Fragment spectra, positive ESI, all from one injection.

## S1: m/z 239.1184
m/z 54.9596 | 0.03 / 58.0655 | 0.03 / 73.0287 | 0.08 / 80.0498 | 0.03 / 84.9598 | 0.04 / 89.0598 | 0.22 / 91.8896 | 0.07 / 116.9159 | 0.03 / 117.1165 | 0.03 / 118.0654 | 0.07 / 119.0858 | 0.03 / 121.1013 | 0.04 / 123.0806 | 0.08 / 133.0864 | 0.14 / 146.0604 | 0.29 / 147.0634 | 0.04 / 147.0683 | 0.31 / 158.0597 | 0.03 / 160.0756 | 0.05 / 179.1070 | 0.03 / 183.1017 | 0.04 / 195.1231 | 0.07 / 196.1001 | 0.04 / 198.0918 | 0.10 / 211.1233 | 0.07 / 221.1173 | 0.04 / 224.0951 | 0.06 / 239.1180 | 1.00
Likely calcium adduct ion: CaC9H19N4O+. (p = 0.51). Elutes at 3.2 min.

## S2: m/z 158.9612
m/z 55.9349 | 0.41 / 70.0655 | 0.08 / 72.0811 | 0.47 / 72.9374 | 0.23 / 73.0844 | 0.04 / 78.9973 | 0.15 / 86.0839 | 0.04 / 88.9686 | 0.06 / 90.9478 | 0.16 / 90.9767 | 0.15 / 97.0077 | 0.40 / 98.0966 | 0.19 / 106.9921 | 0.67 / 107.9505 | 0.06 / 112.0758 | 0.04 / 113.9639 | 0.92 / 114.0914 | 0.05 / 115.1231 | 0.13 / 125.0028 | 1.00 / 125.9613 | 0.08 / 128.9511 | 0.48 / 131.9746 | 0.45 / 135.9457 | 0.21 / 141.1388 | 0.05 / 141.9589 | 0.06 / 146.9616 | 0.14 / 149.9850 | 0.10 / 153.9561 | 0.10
Likely inorganic or metal-containing ion. (p = 0.80). Elutes at 3.2 min.

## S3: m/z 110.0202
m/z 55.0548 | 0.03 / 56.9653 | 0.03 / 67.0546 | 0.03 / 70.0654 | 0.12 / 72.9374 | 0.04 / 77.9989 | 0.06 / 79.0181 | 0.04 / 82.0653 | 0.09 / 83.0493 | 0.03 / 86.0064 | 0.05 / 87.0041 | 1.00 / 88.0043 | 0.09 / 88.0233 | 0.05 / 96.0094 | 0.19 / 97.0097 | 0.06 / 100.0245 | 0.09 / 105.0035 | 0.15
Likely magnesium adduct ion: MgC2H4N3O+. (p = 0.91). Elutes at 3.2 min.

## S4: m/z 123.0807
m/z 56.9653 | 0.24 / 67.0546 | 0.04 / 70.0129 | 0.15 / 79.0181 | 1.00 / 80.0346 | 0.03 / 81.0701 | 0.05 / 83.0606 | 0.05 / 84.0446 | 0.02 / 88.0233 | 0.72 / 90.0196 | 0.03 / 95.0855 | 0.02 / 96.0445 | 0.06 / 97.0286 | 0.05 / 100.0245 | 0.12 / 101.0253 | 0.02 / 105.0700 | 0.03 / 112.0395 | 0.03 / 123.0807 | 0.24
Peaks explained: 81.0701 C6H9+, 79.0181 C5H3O+. Likely formula C8H10O ([M+H]+, ion C8H11O+). Elutes at 3.2 min.

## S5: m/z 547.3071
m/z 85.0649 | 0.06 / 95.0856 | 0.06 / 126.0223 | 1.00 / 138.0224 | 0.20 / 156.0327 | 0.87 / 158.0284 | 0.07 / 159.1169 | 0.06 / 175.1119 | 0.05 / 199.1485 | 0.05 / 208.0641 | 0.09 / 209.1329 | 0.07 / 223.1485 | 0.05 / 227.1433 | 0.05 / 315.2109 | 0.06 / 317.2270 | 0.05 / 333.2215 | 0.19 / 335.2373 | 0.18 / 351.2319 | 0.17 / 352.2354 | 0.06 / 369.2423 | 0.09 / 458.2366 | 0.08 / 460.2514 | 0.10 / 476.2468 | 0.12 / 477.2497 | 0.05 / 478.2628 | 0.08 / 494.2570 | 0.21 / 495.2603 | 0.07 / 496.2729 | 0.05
Ion formula probably C26H47N2O8S+. A better scan would help confirm this. (p = 0.58). Elutes at 3.2 min.

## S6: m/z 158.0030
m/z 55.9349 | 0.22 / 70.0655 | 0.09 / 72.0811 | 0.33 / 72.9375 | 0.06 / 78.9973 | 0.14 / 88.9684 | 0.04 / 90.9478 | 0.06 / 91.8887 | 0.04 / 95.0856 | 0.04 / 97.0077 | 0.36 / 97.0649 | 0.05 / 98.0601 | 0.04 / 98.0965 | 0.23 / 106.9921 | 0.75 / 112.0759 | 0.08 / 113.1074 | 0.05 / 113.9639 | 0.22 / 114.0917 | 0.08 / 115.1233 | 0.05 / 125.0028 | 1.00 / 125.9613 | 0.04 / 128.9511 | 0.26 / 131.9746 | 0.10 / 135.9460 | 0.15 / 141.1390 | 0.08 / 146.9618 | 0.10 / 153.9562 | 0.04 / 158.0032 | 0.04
No formula scored well. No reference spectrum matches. Elutes at 3.3 min.

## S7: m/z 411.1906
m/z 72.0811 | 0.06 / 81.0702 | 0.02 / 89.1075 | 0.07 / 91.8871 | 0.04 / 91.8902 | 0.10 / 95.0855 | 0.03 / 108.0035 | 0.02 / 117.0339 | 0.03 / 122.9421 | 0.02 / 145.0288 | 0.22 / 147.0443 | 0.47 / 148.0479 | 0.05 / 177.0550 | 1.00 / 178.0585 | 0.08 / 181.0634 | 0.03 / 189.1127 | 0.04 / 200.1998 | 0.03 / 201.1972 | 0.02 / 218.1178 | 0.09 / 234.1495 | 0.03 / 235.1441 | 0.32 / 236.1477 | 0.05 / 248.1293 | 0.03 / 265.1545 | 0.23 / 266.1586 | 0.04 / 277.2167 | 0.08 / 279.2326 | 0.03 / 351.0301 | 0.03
Fragments: 265.1545 C14H21N2O3+, 235.1441 C13H19N2O2+, 218.1178 C13H16NO2+, 177.0550 C10H9O3+, 147.0443 C9H7O2+, 145.0288 C9H5O2+. Likely COc1cc(C=CC(=O)NCCCCNC(=O)C=Cc2ccc(O)cc2)ccc1O (C23H26N2O5, [M+H]+). Likely class: Cinnamic acids and derivatives. (p = 0.71). Elutes at 3.3 min.
Possible structures for C23H26N2O5 [M+H]+ (probability): COc1cc(C=CC(=O)NCCCCNC(=O)C=Cc2ccc(O)cc2)ccc1O (71%); Coumaroyl feruloylputrescine, COc1cc(C=CC(=O)N(CCCCN)C(=O)C=Cc2ccc(O)cc2)ccc1O (4%); something else (25%)

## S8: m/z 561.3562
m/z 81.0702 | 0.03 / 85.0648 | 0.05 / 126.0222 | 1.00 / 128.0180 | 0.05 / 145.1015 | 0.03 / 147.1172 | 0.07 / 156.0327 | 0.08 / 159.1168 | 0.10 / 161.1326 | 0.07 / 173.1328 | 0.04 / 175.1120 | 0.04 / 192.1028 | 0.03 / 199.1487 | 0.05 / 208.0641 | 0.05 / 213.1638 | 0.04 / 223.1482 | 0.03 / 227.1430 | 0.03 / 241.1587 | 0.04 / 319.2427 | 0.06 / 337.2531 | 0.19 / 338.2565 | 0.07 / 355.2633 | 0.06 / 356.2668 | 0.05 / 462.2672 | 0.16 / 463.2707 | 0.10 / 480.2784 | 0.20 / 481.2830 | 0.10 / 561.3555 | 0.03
Main product ions: 480.2784 C26H42NO5S+, 462.2672 C26H40NO4S+, 337.2531 C16H37N2O3S+, 126.0222 C2H8NO3S+. Ion formula probably C28H53N2O7S+. (p = 0.68). Elutes at 3.3 min.
Possible structures for C28H49NO7S [M+NH4]+ (probability): CCC1C(O)C2C3CCC(C(C)CCC(=O)NCCS(=O)(=O)O)C3(C)CC(O)C2C2(C)CCC(O)CC12 (10%); COC1(OC)CCC2(C)C(CC(O)C3C2CCC2(C)C(C(C)CCC(=O)NCCS(=O)(=O)O)CCC32)C1 (in silico) (6%); something else (84%)

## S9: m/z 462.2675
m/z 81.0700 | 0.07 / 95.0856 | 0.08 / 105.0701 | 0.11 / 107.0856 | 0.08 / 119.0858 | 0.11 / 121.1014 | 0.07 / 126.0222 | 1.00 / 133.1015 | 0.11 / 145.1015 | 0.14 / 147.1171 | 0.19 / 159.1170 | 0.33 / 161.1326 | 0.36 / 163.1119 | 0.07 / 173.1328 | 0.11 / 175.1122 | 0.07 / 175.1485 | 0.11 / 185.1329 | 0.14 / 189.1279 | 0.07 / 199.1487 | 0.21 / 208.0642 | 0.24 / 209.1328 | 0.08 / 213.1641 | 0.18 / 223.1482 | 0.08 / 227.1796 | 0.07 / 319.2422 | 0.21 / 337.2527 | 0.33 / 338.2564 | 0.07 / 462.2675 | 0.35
Main product ions: 161.1326 C12H17+, 159.1170 C12H15+, 126.0222 C2H8NO3S+. Ion formula probably C26H40NO4S+. Possibly formed in the source. (p = 0.64). Elutes at 3.3 min.

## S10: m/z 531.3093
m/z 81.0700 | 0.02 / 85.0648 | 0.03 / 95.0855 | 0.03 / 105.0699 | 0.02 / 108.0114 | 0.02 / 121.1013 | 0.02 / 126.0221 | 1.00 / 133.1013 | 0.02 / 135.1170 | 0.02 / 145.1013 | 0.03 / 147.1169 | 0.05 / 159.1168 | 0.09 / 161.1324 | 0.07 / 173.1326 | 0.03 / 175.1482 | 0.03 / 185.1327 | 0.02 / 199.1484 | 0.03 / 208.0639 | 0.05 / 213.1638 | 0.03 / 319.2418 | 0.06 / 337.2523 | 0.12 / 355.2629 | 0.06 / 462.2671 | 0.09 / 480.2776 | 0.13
Likely formula C26H43NO7S ([M+NH4]+, ion C26H47N2O7S+). A better scan would help confirm this. (p = 0.72). Elutes at 3.3 min.
Possible structures for C26H43NO7S [M+NH4]+ (probability): CC(CCC(=O)NCCS(=O)(=O)O)C1CCC2C3C(OO)C=C4CC(O)CCC4(C)C3CCC12C (in silico) (10%); CC(CCC(=O)NCCS(=O)(=O)O)C1CCC2C3C(=O)C(O)C4CC(O)CCC4(C)C3CCC12C (in silico) (4%); something else (86%)

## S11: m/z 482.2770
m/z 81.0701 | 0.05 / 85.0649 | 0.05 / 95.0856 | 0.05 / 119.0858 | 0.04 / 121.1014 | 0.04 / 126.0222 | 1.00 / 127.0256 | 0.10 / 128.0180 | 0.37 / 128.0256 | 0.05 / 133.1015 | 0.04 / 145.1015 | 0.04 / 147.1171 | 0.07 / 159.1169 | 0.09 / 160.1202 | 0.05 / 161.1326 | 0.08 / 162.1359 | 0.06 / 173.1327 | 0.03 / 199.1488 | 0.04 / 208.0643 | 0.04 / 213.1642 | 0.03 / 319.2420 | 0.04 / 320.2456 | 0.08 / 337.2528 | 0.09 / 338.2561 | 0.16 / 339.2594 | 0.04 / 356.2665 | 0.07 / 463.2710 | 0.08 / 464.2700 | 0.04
Small ions: 161.1326 C12H17+, 159.1169 C12H15+, 147.1171 C11H15+, 95.0856 C7H11+, 85.0649 C5H9O+. No formula scored well. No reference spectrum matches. Elutes at 3.4 min.

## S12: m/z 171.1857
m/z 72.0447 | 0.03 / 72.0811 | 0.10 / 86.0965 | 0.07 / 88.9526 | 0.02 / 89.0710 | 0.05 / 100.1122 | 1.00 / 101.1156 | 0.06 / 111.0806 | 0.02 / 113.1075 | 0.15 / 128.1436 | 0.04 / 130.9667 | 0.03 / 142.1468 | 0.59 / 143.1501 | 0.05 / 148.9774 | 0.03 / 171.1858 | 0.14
Assigned ions: 113.1075 C6H13N2+, 100.1122 C6H14N+. Likely formula C10H22N2 ([M+H]+, ion C10H23N2+). (p = 0.89). Elutes at 3.4 min.
Possible structures for C10H22N2 [M+H]+ (probability): N,N,N',N'-tetraethylethene-1,2-diamine, CCN(C=CN(CC)CC)CC (17%); something else (83%)

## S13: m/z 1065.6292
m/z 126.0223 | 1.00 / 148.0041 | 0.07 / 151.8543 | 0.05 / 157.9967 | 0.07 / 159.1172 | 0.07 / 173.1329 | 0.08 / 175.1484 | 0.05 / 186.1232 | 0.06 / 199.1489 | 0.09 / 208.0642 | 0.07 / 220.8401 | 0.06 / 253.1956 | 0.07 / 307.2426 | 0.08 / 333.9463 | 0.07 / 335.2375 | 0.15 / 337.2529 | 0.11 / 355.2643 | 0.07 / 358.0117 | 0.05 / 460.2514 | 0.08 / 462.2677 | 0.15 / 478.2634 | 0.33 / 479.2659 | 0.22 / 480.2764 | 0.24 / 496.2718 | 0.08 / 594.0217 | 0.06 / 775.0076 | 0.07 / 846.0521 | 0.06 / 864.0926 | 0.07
Small ions: 173.1329 C13H17+, 159.1172 C12H15+. No formula scored well. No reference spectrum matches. Elutes at 3.4 min.

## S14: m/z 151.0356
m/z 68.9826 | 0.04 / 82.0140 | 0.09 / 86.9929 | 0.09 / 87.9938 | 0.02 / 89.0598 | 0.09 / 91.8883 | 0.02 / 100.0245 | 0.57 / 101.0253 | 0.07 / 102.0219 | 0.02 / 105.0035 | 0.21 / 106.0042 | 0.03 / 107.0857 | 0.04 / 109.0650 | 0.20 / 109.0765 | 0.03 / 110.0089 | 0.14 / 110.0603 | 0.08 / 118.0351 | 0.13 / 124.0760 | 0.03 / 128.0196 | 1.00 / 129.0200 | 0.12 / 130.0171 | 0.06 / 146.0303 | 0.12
Likely magnesium adduct ion: MgC5H7N2O2+. (p = 0.79). Elutes at 3.4 min.

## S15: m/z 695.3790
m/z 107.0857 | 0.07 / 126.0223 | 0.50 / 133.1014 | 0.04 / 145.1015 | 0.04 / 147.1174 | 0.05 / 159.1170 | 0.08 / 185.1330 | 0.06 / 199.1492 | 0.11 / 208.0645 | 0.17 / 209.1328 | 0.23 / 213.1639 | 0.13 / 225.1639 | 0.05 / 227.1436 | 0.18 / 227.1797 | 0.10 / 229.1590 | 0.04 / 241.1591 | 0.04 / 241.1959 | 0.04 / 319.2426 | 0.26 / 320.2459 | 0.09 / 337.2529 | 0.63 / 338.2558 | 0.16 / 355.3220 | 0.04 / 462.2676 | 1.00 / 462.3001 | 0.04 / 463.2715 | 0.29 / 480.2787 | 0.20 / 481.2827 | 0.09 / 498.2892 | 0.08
Fragments: 227.1436 C16H19O+, 208.0645 C7H14NO4S+, 126.0223 C2H8NO3S+. The ion is C32H59N2O12S+. (p = 0.93). Elutes at 3.4 min.

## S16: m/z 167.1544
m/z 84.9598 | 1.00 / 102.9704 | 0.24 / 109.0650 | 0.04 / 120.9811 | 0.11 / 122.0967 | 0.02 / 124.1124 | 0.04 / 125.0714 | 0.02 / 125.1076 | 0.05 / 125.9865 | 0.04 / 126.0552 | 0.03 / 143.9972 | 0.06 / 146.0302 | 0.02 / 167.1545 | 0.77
Ion formula probably C10H19N2+. The call may need more than this one scan. Some main peaks are unassigned, so the spectrum may be mixed. Elutes at 3.4 min.

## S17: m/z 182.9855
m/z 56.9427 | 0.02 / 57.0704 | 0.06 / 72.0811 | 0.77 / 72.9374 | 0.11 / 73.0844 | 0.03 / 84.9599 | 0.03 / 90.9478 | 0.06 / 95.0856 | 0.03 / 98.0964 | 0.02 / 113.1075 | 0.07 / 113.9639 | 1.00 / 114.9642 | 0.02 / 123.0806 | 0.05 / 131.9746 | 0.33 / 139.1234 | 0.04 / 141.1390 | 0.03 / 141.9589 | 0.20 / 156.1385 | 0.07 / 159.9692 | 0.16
Likely iron adduct ion: FeC5H7N2O2+. (p = 0.82). Elutes at 3.5 min.

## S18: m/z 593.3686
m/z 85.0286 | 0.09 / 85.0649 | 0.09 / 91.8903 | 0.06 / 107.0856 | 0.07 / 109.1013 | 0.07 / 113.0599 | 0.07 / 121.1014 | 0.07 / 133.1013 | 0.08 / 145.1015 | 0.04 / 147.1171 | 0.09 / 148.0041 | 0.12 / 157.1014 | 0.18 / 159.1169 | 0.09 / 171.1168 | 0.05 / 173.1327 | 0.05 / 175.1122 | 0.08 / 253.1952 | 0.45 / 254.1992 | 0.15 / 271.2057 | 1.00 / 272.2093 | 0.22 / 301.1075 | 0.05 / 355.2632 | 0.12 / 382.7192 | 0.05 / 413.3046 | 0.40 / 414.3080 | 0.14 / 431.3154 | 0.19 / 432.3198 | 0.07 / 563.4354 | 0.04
Mass differences fit C6H10O5 to 431.3154, C6H12O6 to 413.3046. The ion is C33H53O9+. A better scan would help confirm this. (p = 0.91). Elutes at 3.5 min.

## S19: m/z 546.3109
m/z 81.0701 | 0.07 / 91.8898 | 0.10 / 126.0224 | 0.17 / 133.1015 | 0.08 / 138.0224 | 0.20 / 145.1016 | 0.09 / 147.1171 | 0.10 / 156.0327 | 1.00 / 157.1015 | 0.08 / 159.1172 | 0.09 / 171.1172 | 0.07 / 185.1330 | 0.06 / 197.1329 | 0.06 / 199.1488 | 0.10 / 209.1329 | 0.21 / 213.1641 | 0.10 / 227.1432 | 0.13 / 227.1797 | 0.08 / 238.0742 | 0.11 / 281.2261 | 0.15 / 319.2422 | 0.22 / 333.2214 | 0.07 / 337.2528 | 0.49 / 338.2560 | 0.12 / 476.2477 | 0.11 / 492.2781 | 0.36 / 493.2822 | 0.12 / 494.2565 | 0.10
Mass differences fit 3 H2O to 492.2781. Main product ions: 492.2781 C27H42NO5S+, 337.2528 C24H33O+, 156.0327 C3H10NO4S+. [M+H]+ of C27H47NO8S; a weak lead is CC(CCC(=O)NC(CO)CS(=O)(=O)O)C1CCC2C3C(O)CC4CC(O)CCC4(C)C3CC(O)C12C or something close to it. Likely class: Steroids and steroid derivatives. (p = 0.52). Elutes at 3.6 min.
Possible structures for C27H47NO8S [M+H]+ (probability): CC(CCC(=O)NC(CO)CS(=O)(=O)O)C1CCC2C3C(O)CC4CC(O)CCC4(C)C3CC(O)C12C (41%); something else (59%)

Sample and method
Species: Mus musculus
MS platform: Q Exactive
Material: feces
Treatment: mono-colonized with Parabacteroides merdae
Dataset: Mono-Colonized GF Reporter Mice
Repository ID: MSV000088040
